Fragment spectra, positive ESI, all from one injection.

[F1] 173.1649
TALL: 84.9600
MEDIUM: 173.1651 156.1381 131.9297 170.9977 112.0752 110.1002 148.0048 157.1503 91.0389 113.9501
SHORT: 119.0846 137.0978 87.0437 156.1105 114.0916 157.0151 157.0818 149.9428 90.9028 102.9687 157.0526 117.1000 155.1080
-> Losses from the precursor: NH3 to 156.1381. Small ions: 156.1381 C9H18NO+. Elutes at 2.0 min.

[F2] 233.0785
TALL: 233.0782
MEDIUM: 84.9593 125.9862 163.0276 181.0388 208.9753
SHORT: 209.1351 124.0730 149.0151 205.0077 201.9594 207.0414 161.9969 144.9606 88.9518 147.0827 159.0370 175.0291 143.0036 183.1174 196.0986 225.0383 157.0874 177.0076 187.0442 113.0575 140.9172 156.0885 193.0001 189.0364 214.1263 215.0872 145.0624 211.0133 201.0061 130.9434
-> The ion is C11H14NaO4+. Another ion of the same compound would help confirm this. Much of the strong signal is not assigned to this ion. Elutes at 2.0 min.

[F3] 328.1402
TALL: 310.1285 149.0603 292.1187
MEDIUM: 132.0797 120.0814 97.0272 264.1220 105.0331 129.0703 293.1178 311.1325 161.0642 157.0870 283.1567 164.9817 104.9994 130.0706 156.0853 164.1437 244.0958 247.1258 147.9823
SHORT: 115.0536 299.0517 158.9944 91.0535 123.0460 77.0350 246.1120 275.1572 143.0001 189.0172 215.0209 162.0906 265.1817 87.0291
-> Ion formula probably C16H18N5O3+. Estimated probability 0.59. Elutes at 2.0 min.
Peak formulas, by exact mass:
  91.0535: C7H7+
  105.0331: C7H5O+
  115.0536: C9H7+
  120.0814: C8H10N+
  129.0703: C10H9+
  132.0797: C9H10N+
  162.0906: C10H12NO+
  244.0958: C14H14NO3+ loss of C2H4N4
  246.1120: C14H16NO3+ loss of C2H2N4
  292.1187: C16H14N5O+ loss of 2 H2O
  310.1285: C16H16N5O2+ loss of H2O

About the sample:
Sample origin: Homo sapiens
Mass spectrometer: maXis
Preparation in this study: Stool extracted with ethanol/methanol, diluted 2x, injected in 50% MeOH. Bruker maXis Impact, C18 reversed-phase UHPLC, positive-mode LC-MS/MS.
Run details: extract: 90% EtOH; clinical group: vaginal birth; material: stool; treatment: antibiotic use within <6 months
Study: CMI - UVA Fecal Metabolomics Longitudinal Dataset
Tags: CMI, GNPS, Fecal, Metabolomics
Repository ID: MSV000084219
